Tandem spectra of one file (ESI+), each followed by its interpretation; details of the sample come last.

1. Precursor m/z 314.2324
strong (>30%): 195.1382 [C12H19O2+] 279.2318 297.2066 [C17H29O4+]
medium (5-30%): 95.0495 [C6H7O+] 95.0860 [C7H11+] 109.1014 [C8H13+] 127.1119 [C8H15O+] 135.1170 [C10H15+] 255.1589 [C14H23O4+] 261.2206
Result: Ion C17H32NO4+, likely [M+NH4]+ of C17H28O4; structure open. tR 10.4 min.

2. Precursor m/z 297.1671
strong (>30%): 81.0706 [C6H9+] 95.0497 [C6H7O+] 95.0860 [C7H11+] 109.1015 [C8H13+] 121.1014 [C9H13+] 221.1901 265.1039 279.2324 280.1282 297.1679 [precursor]
Result: Ion C14H26NaO5+, likely [M+Na]+ of C14H26O5; structure open. This ion alone may not settle the call. tR 10.4 min.

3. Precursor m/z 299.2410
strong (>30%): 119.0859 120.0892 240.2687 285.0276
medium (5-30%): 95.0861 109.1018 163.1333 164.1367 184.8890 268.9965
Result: Small ions: 109.1018 C8H13+, 95.0861 C7H11+. tR 10.5 min.

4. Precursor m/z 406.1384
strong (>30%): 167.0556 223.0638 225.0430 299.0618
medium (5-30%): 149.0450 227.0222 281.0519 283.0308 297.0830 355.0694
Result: Reads as siloxane background ion. tR 10.5 min.

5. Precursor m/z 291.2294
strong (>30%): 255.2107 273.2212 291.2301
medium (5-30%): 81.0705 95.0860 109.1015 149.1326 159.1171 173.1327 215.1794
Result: Composition C17H32NaO2+; not identified further. This ion alone may not settle the call. tR 10.5 min.

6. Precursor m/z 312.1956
strong (>30%): 81.0706 [C6H9+] 137.1327 [C10H17+] 141.0913 [C8H13O2+] 159.1018 189.1151 [C12H15NO+•] 280.1695 [C19H22NO+] 312.1960 [precursor]
medium (5-30%): 95.0863 [C7H11+] 113.0964 [C7H13O+] 252.1753 [C18H22N+]
Result: Tentative composition C20H26NO2+. tR 10.7 min.

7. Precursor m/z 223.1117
strong (>30%): 223.1120 [precursor]
medium (5-30%): 149.0235 180.0934 [C14H12+•]
weak (<5%): 165.0697 [C13H9+] 177.0550 195.0807 [C14H11O+] 195.1170 [C15H15+] 207.0812 [C15H11O+] 208.0891 208.1118
Result: Tentative composition C16H15O+. tR 10.7 min.

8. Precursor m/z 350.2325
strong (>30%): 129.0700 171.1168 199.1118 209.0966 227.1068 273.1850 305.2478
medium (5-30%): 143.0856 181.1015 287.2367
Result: Ion C20H32NO4+, likely [M+NH4]+ of C20H28O4; structure open. tR 10.7 min.

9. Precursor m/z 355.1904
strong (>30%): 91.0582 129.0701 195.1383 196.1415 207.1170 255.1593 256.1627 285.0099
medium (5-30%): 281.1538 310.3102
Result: Ion C22H27O4+, likely [M+H]+ of C22H26O4; structure open. Much of the strong signal is not assigned to this ion. tR 10.7 min.

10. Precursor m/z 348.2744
strong (>30%): 89.0239 [C3H5O3+] 145.0861 [C7H13O3+]
medium (5-30%): 83.0866 [C6H11+] 95.0858 [C7H11+] 109.1016 [C8H13+] 114.9141 182.1893 303.1811 303.2195 307.2090
Result: Ion C18H38NO5+, likely [M+NH4]+ of C18H34O5; structure open. tR 10.8 min.

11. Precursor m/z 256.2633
strong (>30%): 256.2635 [precursor]
medium (5-30%): 130.1593 [C8H20N+] 200.2010 [C12H26NO+]
weak (<5%): 89.0602 121.1014 [C9H13+] 126.1281 [C8H16N+] 133.0863 144.1380 [C8H18NO+] 163.1480 239.1495
Result: Ion C16H34NO+, likely [M+H]+ of C16H33NO; structure open. tR 11.0 min.

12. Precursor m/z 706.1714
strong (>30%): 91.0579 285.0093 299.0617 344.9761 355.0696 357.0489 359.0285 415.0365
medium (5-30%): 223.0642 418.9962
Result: Reads as siloxane background ion. tR 11.0 min.

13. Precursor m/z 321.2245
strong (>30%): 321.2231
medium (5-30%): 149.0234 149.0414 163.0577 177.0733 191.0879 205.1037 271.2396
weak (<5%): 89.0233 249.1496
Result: Small ions: 89.0233 C3H5O3+. tR 11.0 min.

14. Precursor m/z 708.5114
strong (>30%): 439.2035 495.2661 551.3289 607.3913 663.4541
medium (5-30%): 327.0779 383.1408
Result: Losses from the precursor: C2H7N to 663.4541. Formula candidates: C44H71NO4P+ (100% of fragment height). tR 11.0 min.

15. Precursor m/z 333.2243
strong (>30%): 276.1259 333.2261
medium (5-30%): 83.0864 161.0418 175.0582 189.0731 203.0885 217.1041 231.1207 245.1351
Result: No annotation. tR 11.1 min.

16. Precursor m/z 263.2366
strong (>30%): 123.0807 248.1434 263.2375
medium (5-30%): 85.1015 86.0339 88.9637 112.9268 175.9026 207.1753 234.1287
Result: Losses from the precursor: C4H8 to 207.1753. Small ions: 123.0807 C8H11O+, 85.1015 C6H13+. tR 11.2 min.

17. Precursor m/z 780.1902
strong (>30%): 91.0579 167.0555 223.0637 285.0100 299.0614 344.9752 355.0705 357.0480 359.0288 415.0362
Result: Reads as siloxane background ion. tR 11.3 min.

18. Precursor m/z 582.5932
strong (>30%): 281.2952 [C18H37N2+] 282.2792 [C18H36NO+]
medium (5-30%): 299.3056 [C18H39N2O+] 537.5363 [C34H69N2O2+]
Result: Tentatively N-[2-(hexadecanoylamino)ethyl]octadecanamide, CCCCCCCCCCCCCCCCCC(=O)NCCNC(=O)CCCCCCCCCCCCCCC or a related isomer (C36H72N2O2, [M+NH4]+). tR 11.4 min.
Ranked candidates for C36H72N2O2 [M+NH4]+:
0.65 N-[2-(hexadecanoylamino)ethyl]octadecanamide, CCCCCCCCCCCCCCCCCC(=O)NCCNC(=O)CCCCCCCCCCCCCCC
0.35 other

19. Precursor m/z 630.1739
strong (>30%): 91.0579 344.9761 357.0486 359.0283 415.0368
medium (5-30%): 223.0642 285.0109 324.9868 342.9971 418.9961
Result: Reads as siloxane background ion. tR 11.4 min.

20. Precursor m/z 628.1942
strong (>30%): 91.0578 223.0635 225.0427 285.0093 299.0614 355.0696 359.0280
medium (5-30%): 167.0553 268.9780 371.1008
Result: Reads as siloxane background ion. tR 11.5 min.

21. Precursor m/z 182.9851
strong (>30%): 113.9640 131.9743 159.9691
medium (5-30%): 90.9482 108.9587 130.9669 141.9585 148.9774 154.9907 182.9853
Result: Reads as inorganic or metal-containing ion. tR 11.6 min.

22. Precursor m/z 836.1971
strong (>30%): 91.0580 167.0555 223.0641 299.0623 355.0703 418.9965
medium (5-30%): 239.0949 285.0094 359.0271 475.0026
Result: Reads as siloxane background ion. tR 11.6 min.

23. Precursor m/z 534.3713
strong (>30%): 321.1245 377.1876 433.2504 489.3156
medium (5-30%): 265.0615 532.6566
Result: Losses from the precursor: C2H7N to 489.3156. Formula candidates: C31H53NO4P+ (81% of fragment height). tR 11.9 min.

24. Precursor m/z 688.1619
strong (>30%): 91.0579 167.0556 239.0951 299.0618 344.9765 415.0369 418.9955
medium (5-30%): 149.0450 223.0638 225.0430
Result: Reads as siloxane background ion. tR 12.0 min.

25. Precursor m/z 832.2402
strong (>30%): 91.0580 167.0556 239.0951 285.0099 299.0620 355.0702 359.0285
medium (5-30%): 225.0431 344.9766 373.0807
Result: Reads as siloxane background ion. tR 12.2 min.

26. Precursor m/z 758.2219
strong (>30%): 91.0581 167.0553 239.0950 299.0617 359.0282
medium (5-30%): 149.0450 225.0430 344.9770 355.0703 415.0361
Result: Reads as siloxane background ion. tR 12.2 min.

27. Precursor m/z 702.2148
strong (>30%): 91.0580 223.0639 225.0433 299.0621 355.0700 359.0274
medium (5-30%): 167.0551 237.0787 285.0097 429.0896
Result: Reads as siloxane background ion. tR 12.5 min.

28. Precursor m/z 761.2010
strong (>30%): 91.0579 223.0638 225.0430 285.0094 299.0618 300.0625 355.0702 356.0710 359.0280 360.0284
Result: Reads as siloxane background ion. tR 12.7 min.

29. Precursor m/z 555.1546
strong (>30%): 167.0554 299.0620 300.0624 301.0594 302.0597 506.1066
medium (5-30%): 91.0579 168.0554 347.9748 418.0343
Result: Small ions: 168.0554 C10H6N3+. tR 13.0 min.

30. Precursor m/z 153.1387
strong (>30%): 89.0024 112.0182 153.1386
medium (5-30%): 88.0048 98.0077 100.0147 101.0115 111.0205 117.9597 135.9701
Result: Tentative composition C9H17N2+. This ion alone may not settle the call. Much of the strong signal is not assigned to this ion. tR 13.1 min.

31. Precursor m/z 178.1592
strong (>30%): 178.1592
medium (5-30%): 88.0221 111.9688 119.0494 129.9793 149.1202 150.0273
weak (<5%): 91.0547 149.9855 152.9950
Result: Tentative composition C12H20N+. tR 13.1 min.

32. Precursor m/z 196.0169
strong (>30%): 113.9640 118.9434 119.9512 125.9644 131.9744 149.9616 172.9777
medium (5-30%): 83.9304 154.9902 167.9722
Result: Reads as inorganic or metal-containing ion. tR 13.2 min.

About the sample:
Source given for the study: environmental samples
Acquired on: Q Exactive
Method: acidic mobile phase
Material: seawater dissolved organic matter
Setting: surface seawater, pier
Title: 2D-DOM I
